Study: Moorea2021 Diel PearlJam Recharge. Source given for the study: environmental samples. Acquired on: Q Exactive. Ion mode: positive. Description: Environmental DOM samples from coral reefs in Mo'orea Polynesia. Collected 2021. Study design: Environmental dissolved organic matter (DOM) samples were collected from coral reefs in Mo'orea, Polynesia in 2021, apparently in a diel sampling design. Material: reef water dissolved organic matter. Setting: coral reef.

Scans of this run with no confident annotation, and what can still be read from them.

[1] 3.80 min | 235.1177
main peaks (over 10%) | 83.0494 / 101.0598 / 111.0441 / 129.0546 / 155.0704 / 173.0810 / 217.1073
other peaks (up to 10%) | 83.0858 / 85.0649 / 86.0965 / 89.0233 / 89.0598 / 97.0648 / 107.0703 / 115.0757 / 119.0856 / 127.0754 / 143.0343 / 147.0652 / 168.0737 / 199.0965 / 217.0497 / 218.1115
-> [M+H]+ of C10H18O6; best candidate, uncertain: 6-[2-(2-hydroxyethoxy)ethoxy]-6-oxohexanoic acid, O=C(O)CCCCC(=O)OCCOCCO. Class: Hydroxy acids and derivatives. (p = 0.53).
Peak assignments: 83.0494: C5H7O+; 89.0598: C4H9O2+; 101.0598: C5H9O2+; 107.0703: C4H11O3+; 111.0441: C6H7O2+; 129.0546: C6H9O3+; 147.0652: C6H11O4+ loss of C4H8O2; 155.0704: C8H11O3+ loss of C2H8O3; 173.0810: C8H13O4+ loss of C2H6O2; 199.0965: C10H15O4+ loss of 2 H2O; 217.1073: C10H17O5+ loss of H2O
Ranked candidates for C10H18O6 [M+H]+: 6-[2-(2-hydroxyethoxy)ethoxy]-6-oxohexanoic acid, O=C(O)CCCCC(=O)OCCOCCO, p=0.53; bis(2-hydroxyethyl) hexanedioate, O=C(CCCCC(=O)OCCO)OCCO, p=0.18; something else, p=0.29

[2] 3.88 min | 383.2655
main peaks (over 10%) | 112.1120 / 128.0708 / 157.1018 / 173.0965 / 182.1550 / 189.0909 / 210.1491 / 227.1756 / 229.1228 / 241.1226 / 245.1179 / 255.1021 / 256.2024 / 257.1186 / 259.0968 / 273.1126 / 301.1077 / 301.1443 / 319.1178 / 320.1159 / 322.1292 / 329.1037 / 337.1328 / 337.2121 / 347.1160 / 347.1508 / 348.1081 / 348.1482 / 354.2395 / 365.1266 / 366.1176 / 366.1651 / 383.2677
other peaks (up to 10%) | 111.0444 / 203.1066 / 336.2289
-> Ion C19H35N4O4+, likely [M+H]+ of C19H34N4O4; structure open. This scan alone may not settle the call. (p = 0.81).
Peak assignments: 111.0444: C6H7O2+; 112.1120: C7H14N+; 128.0708: C6H10NO2+; 157.1018: C12H13+; 173.0965: C12H13O+; 182.1550: C11H20NO+; 189.0909: C12H13O2+; 203.1066: C13H15O2+; 210.1491: C12H20NO2+; 227.1756: C12H23N2O2+; 256.2024: C13H26N3O2+; 336.2289: C18H30N3O3+ loss of CH5NO; 337.2121: C18H29N2O4+ loss of CH6N2; 354.2395: C18H32N3O4+ loss of CH3N; 383.2677: C19H35N4O4+ (precursor)

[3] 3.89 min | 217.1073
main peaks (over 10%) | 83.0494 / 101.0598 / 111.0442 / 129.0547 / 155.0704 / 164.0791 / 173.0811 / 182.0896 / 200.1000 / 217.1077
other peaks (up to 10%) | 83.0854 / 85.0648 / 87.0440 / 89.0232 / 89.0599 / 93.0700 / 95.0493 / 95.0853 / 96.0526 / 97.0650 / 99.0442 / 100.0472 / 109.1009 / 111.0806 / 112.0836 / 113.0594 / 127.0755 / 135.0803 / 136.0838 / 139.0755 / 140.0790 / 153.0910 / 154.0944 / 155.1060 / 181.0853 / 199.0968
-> Ion C10H17O5+, likely [M+H]+ of C10H16O5; structure open. This scan alone may not settle the call. (p = 0.73).
Peak assignments: 83.0494: C5H7O+; 89.0599: C4H9O2+; 95.0493: C6H7O+; 99.0442: C5H7O2+; 101.0598: C5H9O2+; 111.0442: C6H7O2+; 111.0806: C7H11O+; 127.0755: C7H11O2+ loss of C3H6O3; 129.0547: C6H9O3+ loss of C4H8O2; 139.0755: C8H11O2+ loss of C2H6O3; 155.0704: C8H11O3+ loss of C2H6O2; 173.0811: C8H13O4+ loss of C2H4O; 181.0853: C10H13O3+ loss of 2 H2O; 199.0968: C10H15O4+ loss of H2O; 217.1077: C10H17O5+ (precursor)
Ranked candidates: Lactone G (AA-DEG), O=C1CCCCC(=O)OCCOCCO1 as [M+H]+, p=0.11; bis(2-hydroxyethyl) hexanedioate, O=C(CCCCC(=O)OCCO)OCCO as [M+H-H2O]+, p=0.03; something else, p=0.86

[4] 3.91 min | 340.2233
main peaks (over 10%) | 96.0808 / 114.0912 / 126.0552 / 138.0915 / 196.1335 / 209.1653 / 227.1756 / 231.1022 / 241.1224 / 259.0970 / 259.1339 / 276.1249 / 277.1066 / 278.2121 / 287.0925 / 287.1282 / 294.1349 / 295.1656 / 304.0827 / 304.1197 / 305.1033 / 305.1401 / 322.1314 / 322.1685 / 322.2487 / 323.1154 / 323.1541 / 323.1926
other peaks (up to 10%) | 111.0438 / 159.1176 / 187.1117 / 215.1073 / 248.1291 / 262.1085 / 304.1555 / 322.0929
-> Tentative composition C17H30N3O4+. This ion alone may not settle the call.

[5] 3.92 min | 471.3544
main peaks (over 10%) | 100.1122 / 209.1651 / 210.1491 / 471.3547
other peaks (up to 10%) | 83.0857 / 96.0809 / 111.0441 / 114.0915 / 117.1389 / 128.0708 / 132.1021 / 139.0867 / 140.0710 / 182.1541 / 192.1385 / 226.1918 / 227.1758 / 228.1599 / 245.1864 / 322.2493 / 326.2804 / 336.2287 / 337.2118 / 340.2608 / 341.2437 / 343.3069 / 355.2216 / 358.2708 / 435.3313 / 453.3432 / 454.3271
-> Tentatively NCCCCCCNC(=O)CCCCC(=O)NCCCCCCNC(=O)CCCCC(=O)O or a related isomer (C24H46N4O5, [M+H]+). (p = 0.52).
Peak assignments: 83.0857: C6H11+; 96.0809: C6H10N+; 100.1122: C6H14N+; 111.0441: C6H7O2+; 114.0915: C6H12NO+; 117.1389: C6H17N2+; 128.0708: C6H10NO2+; 182.1541: C11H20NO+; 209.1651: C12H21N2O+; 210.1491: C12H20NO2+; 226.1918: C12H24N3O+; 227.1758: C12H23N2O2+; 228.1599: C12H22NO3+; 245.1864: C12H25N2O3+; 322.2493: C18H32N3O2+; 326.2804: C18H36N3O2+; 341.2437: C18H33N2O4+; 343.3069: C18H39N4O2+; 358.2708: C18H36N3O4+; 453.3432: C24H45N4O4+ loss of H2O; 471.3547: C24H47N4O5+ (precursor)
Ranked candidates for C24H46N4O5 [M+H]+: NCCCCCCNC(=O)CCCCC(=O)NCCCCCCNC(=O)CCCCC(=O)O, p=0.40; something else, p=0.60

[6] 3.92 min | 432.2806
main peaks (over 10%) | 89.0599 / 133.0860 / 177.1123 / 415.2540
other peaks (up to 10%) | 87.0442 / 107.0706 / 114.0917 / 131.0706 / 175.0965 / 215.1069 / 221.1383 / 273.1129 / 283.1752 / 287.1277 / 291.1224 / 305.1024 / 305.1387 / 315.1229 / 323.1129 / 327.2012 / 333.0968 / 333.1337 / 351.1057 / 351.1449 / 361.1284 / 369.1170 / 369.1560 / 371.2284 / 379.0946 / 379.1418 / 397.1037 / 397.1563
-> Likely Nonaethylene glycol, OCCOCCOCCOCCOCCOCCOCCOCCOCCO (C18H38O10, [M+NH4]+). Class: Organooxygen compounds. (p = 0.87).
Peak assignments: 87.0442: C4H7O2+; 89.0599: C4H9O2+ (*CCOCCO); 133.0860: C6H13O3+ (*CCOCCOCCO); 177.1123: C8H17O4+ (*CCOCCOCCOCCO); 415.2540: C18H39O10+ loss of NH3
Ranked candidates for C18H38O10 [M+NH4]+: Nonaethylene glycol, OCCOCCOCCOCCOCCOCCOCCOCCOCCO, p=0.87; something else, p=0.13

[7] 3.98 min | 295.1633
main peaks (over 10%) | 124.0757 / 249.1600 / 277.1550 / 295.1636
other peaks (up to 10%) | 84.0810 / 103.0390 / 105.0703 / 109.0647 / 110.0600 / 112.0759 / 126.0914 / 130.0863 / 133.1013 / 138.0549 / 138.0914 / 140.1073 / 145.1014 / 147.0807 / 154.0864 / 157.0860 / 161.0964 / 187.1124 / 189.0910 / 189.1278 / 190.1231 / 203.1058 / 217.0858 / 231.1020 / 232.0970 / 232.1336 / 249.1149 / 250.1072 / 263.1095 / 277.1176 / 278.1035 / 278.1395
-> Tentative composition C13H24N2NaO4+. This ion alone may not settle the call.

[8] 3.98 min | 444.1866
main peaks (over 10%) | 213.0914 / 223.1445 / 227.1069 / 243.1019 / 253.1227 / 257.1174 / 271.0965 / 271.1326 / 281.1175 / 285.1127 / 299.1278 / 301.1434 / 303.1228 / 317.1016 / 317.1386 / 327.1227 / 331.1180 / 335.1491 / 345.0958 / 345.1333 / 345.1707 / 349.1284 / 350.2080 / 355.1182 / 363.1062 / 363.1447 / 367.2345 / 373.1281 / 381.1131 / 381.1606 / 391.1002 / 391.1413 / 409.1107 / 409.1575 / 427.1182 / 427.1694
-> Composition C20H30NO10+; not identified further. This scan alone may not settle the call.

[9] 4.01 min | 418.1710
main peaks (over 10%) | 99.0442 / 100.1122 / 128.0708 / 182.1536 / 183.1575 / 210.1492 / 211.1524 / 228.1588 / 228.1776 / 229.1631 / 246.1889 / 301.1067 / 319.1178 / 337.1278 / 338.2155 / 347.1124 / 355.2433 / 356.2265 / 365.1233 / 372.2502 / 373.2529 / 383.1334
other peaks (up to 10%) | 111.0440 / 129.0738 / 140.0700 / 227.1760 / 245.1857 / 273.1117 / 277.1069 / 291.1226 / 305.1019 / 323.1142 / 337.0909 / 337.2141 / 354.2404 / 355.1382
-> Composition C18H28NO10+; not identified further. Some main peaks are unassigned, so the spectrum may be mixed.

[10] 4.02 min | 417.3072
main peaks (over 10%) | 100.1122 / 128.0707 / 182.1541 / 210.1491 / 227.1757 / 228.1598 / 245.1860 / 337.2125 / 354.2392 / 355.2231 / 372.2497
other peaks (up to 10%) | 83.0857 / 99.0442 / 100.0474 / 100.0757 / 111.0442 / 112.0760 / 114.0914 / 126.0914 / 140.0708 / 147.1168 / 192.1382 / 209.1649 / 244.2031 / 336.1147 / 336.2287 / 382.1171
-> Tentative composition C20H41N4O5+. This scan alone may not settle the call. (p = 0.71).
Peak assignments: 99.0442: C5H7O2+; 100.1122: C6H14N+; 111.0442: C6H7O2+; 128.0707: C6H10NO2+; 140.0708: C7H10NO2+; 182.1541: C11H20NO+; 209.1649: C12H21N2O+; 210.1491: C12H20NO2+; 227.1757: C12H23N2O2+; 228.1598: C12H22NO3+; 245.1860: C12H25N2O3+; 336.2287: C18H30N3O3+ loss of C2H11NO2; 354.2392: C18H32N3O4+ loss of C2H9NO; 372.2497: C18H34N3O5+ loss of C2H7N

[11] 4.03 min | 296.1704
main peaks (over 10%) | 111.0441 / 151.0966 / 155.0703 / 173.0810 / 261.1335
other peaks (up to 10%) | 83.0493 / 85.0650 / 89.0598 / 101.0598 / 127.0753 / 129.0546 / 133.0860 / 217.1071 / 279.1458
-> Composition C12H26NO7+; not identified further. (p = 0.99).
Peak assignments: 89.0598: C4H9O2+; 111.0441: C6H7O2+; 129.0546: C6H9O3+; 151.0966: C6H15O4+; 155.0703: C8H11O3+; 217.1071: C10H17O5+ loss of C2H9NO2; 261.1335: C12H21O6+ loss of H2O + NH3

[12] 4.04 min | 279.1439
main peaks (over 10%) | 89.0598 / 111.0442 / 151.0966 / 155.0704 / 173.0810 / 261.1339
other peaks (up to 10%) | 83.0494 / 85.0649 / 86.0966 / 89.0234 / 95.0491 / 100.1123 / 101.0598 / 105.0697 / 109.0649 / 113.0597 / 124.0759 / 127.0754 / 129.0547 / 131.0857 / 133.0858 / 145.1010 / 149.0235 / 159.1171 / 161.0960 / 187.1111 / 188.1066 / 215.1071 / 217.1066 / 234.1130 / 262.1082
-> Tentatively 6-[2-[2-(2-hydroxyethoxy)ethoxy]ethoxy]-6-oxohexanoic acid, O=C(O)CCCCC(=O)OCCOCCOCCO or a related isomer (C12H22O7, [M+H]+). (p = 0.51).
Peak assignments: 83.0494: C5H7O+; 89.0598: C4H9O2+; 101.0598: C5H9O2+; 111.0442: C6H7O2+; 129.0547: C6H9O3+; 151.0966: C6H15O4+; 173.0810: C8H13O4+; 217.1066: C10H17O5+ loss of C2H6O2; 261.1339: C12H21O6+ loss of H2O
Ranked candidates for C12H22O7 [M+H]+: 6-[2-[2-(2-hydroxyethoxy)ethoxy]ethoxy]-6-oxohexanoic acid, O=C(O)CCCCC(=O)OCCOCCOCCO, p=0.27; something else, p=0.73

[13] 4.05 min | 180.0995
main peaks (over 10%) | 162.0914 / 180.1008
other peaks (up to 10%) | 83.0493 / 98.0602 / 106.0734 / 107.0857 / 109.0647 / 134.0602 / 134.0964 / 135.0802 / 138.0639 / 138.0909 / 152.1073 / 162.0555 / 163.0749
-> Composition C8H15NNaO2+; not identified further. This ion alone may not settle the call.

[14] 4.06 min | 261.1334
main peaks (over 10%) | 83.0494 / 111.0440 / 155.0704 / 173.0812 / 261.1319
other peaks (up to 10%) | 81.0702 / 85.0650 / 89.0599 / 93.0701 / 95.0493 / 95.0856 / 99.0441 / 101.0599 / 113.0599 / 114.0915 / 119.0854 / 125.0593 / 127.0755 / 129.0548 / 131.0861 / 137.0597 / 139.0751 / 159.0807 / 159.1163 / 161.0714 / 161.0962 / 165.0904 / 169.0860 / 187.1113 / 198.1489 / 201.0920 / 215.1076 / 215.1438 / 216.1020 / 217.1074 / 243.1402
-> Probably not a sample metabolite as such: magnesium adduct ion, MgC12H19N3O2+. (p = 0.65)

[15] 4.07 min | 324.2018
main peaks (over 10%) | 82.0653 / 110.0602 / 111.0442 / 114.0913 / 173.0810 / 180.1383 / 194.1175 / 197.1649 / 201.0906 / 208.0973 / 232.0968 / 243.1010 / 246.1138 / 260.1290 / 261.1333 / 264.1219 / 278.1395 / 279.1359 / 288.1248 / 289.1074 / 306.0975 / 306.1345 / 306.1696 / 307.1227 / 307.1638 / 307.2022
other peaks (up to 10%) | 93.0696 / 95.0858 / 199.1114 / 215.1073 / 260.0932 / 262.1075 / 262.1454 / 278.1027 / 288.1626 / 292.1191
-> Composition C14H30NO7+; not identified further. This scan alone may not settle the call.

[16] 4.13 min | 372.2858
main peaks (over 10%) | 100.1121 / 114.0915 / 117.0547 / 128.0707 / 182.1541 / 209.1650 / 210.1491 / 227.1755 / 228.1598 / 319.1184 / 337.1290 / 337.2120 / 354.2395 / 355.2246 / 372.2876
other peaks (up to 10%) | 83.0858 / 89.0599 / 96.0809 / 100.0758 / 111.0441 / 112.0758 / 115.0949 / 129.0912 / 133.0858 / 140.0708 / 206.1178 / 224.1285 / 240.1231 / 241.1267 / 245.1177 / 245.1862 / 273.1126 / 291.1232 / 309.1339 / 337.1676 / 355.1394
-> Tentative composition C19H38N3O4+. (p = 0.67).
Peak assignments: 83.0858: C6H11+; 96.0809: C6H10N+; 100.0758: C5H10NO+; 100.1121: C6H14N+; 111.0441: C6H7O2+; 112.0758: C6H10NO+; 114.0915: C6H12NO+; 117.0547: C5H9O3+; 128.0707: C6H10NO2+; 140.0708: C7H10NO2+; 182.1541: C11H20NO+; 209.1650: C12H21N2O+; 210.1491: C12H20NO2+; 227.1755: C12H23N2O2+; 228.1598: C12H22NO3+; 245.1862: C12H25N2O3+; 372.2876: C19H38N3O4+ (precursor)
